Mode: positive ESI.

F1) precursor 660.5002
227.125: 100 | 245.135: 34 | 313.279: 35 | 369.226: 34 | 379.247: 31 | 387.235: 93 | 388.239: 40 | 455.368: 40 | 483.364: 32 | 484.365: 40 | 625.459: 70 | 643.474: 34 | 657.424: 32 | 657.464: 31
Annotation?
Tentative composition C36H70NO9+. This scan alone may not settle the call. Observed at 500 s.

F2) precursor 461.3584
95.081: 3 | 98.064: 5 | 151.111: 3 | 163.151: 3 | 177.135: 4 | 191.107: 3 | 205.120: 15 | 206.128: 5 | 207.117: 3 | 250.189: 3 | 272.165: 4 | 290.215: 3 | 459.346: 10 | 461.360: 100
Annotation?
Not annotated. Observed at 511 s.

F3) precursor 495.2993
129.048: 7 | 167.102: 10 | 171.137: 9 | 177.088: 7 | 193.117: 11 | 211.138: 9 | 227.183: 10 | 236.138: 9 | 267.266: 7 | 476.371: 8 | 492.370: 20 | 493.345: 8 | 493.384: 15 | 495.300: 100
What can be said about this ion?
The ion is C29H45NaO3P+. This ion alone may not settle the call. Observed at 510 s.

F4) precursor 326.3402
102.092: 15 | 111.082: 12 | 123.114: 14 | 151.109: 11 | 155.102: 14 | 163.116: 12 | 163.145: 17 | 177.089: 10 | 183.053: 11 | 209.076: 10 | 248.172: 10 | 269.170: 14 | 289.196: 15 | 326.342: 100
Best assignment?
Tentative composition C21H44NO+. This scan alone may not settle the call. Observed at 521 s.

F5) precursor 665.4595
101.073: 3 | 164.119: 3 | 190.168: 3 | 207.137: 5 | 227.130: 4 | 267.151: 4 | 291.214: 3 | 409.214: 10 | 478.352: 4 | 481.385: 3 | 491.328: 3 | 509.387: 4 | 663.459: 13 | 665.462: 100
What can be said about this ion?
Tentative composition C36H66NaO9+. This ion alone may not settle the call. Observed at 501 s.

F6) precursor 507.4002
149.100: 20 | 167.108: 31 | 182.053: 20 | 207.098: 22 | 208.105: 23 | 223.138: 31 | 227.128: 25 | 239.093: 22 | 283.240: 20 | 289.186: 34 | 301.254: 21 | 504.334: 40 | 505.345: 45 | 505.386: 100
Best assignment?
No annotation. Observed at 515 s.

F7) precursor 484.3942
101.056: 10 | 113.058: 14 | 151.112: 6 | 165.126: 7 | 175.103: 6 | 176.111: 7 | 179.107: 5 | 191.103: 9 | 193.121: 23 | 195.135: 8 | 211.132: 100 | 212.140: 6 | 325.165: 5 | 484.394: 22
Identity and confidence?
Tentative composition C28H54NO5+. This scan alone may not settle the call. Observed at 506 s.
Fragment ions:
- 484.394 = C28H54NO5+ precursor
- 211.132 = C12H19O3+
- 193.121 = C12H17O2+
- 179.107 = C11H15O2+
- 165.126 = C11H17O+
- 151.112 = C10H15O+

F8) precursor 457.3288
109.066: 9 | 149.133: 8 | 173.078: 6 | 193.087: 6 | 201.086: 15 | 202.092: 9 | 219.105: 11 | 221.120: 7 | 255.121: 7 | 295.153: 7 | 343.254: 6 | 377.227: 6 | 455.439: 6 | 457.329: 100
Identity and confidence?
By mass alone: 149.133 C11H17+, 109.066 C7H9O+. Observed at 518 s.

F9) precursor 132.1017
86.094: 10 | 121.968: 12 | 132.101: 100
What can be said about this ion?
The ion is C6H14NO2+. This scan alone may not settle the call. Observed at 523 s.

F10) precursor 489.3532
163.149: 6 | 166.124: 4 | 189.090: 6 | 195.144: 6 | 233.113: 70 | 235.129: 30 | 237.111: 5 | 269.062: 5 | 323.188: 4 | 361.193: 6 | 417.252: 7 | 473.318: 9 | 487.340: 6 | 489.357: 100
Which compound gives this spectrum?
Tentative composition C30H49O5+. This scan alone may not settle the call. Observed at 509 s.

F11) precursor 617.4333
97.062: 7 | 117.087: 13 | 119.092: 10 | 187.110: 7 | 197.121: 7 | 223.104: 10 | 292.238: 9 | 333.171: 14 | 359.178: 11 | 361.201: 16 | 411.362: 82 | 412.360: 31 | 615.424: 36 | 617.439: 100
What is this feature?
No annotation. Observed at 522 s.

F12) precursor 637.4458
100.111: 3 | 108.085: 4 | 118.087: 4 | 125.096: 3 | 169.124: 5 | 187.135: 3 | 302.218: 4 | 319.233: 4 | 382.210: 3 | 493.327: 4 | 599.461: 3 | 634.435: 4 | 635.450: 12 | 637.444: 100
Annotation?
By mass alone: 118.087 C5H12NO2+, 100.111 C6H14N+. Observed at 503 s.

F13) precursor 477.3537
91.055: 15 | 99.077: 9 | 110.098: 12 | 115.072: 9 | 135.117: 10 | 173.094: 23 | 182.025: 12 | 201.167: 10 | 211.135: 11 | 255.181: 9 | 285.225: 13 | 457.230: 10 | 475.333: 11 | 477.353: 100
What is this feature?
Tentative composition C27H50NaO5+. This ion alone may not settle the call. Observed at 520 s.

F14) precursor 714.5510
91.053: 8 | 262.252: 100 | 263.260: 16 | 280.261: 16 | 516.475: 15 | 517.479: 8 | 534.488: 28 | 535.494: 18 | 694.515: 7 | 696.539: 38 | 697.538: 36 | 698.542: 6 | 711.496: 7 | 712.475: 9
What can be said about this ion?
A weak lead: HexCer 34:2;O3, C40H75NO9, [M+H]+. Observed at 520 s.
Fragment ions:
- 696.539 = C40H74NO8+ loss of H2O
- 534.488 = C34H64NO3+
- 516.475 = C34H62NO2+
- 280.261 = C18H34NO+
- 262.252 = C18H32N+
- 91.053 = C7H7+

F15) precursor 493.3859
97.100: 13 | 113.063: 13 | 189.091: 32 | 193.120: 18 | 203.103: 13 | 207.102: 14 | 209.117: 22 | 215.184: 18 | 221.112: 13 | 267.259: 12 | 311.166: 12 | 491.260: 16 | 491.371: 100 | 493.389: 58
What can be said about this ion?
Tentative composition C30H53O5+. This scan alone may not settle the call. Observed at 520 s.

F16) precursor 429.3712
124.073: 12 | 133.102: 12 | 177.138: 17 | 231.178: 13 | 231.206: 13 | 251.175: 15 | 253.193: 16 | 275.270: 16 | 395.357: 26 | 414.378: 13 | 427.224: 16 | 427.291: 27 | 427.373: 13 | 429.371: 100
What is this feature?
Tentative composition C29H49O2+. Some main peaks are unassigned, so the spectrum may be mixed. Observed at 521 s.

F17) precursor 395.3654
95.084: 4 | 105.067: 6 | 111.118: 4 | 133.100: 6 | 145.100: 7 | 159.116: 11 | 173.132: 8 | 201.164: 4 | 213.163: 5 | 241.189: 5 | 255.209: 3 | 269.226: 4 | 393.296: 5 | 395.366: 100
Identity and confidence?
Tentative composition C29H47+. Observed at 507 s.
Fragment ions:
- 395.366 = C29H47+ precursor
- 269.226 = C20H29+
- 255.209 = C19H27+
- 213.163 = C16H21+
- 201.164 = C15H21+
- 173.132 = C13H17+
- 159.116 = C12H15+
- 145.100 = C11H13+
- 133.100 = C10H13+
- 111.118 = C8H15+

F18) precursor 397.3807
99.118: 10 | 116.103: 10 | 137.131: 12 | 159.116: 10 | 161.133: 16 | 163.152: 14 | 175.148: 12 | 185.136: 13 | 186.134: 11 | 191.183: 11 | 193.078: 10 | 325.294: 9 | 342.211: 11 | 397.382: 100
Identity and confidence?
The ion is C29H49+. This scan alone may not settle the call. Observed at 502 s.

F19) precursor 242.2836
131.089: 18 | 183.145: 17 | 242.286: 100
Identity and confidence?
The ion is C16H36N+. This scan alone may not settle the call. Observed at 501 s.

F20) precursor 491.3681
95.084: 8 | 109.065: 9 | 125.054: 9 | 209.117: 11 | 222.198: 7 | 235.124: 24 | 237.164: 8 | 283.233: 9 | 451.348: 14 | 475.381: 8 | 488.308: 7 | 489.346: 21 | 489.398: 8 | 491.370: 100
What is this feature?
Tentative composition C30H51O5+. This scan alone may not settle the call. Observed at 517 s.

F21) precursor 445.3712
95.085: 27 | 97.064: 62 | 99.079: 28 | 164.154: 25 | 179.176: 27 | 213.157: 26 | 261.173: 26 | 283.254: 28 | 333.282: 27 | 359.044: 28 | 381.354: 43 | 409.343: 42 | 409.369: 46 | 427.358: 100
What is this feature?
Neutral losses: CH2O2 + H2O to 381.354. By mass alone: 95.085 C7H11+. Formula candidates: C26H53O3S+ (score 0.36, explains 46%). Observed at 504 s.

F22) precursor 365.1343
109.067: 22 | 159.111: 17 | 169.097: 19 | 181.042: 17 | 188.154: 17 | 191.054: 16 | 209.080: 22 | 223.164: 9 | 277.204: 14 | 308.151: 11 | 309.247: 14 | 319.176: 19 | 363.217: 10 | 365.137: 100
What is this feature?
Tentative composition C20H22NaO5+. This ion alone may not settle the call. Observed at 514 s.

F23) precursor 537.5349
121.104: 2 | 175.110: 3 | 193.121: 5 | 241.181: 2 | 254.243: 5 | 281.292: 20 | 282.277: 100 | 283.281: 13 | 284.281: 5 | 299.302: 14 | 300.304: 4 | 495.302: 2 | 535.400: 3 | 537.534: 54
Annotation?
Tentatively N-[2-(hexadecanoylamino)ethyl]hexadecanamide, CCCCCCCCCCCCCCCC(=O)NCCNC(=O)CCCCCCCCCCCCCCC or a related isomer (C34H68N2O2, [M+H]+). Likely class: Fatty Acyls. This scan alone may not settle the call. Observed at 511 s.
Structure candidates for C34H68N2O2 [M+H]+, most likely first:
- N-[2-(hexadecanoylamino)ethyl]hexadecanamide, CCCCCCCCCCCCCCCC(=O)NCCNC(=O)CCCCCCCCCCCCCCC, p=0.59
- not listed, p=0.41
Fragment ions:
- 537.534 = C34H69N2O2+ precursor
- 282.277 = C18H36NO+
- 193.121 = C12H17O2+

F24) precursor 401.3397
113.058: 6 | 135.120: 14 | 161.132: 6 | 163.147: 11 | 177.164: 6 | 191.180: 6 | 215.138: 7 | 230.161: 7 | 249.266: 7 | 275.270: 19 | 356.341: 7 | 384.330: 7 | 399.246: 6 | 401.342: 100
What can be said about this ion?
The ion is C27H45O2+. Observed at 515 s.

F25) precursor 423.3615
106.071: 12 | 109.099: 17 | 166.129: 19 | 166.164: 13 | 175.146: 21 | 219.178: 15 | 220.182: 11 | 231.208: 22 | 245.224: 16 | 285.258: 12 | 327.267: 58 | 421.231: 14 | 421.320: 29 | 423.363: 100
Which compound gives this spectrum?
Tentative composition C30H47O+. Observed at 510 s.

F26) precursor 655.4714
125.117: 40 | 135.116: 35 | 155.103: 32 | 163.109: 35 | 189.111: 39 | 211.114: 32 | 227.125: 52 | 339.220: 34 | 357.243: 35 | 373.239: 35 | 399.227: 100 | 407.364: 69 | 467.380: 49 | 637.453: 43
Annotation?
No confident match or formula. Observed at 520 s.

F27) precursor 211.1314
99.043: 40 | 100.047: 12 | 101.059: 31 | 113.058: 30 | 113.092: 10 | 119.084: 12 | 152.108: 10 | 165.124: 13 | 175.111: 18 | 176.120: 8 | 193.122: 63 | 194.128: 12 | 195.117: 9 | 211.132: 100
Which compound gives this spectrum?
Tentative composition C12H19O3+. Observed at 505 s.
Fragment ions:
- 211.132 = C12H19O3+ precursor
- 193.122 = C12H17O2+ loss of H2O
- 175.111 = C12H15O+ loss of 2 H2O
- 101.059 = C5H9O2+
- 99.043 = C5H7O2+

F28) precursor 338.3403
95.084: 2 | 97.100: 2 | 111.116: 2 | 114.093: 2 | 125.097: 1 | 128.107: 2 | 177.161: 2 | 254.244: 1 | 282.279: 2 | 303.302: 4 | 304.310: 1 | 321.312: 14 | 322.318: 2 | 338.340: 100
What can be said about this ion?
The ion is C22H44NO+. Observed at 506 s.

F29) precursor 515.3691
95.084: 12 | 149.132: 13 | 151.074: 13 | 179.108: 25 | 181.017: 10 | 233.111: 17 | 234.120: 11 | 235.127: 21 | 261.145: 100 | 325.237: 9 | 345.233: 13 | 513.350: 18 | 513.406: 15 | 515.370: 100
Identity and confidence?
Tentative composition C30H52NaO5+. This ion alone may not settle the call. Observed at 511 s.
Fragment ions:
- 515.370 = C30H52NaO5+ precursor
- 325.237 = C19H33O4+
- 261.145 = C14H22NaO3+
- 179.108 = C11H15O2+
- 151.074 = C9H11O2+
- 149.132 = C11H17+
- 95.084 = C7H11+

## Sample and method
Instrument: maXis
Study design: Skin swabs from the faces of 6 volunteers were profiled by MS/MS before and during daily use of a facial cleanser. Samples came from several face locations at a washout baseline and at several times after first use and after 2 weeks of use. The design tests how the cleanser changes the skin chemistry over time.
This injection: run type: blank
Data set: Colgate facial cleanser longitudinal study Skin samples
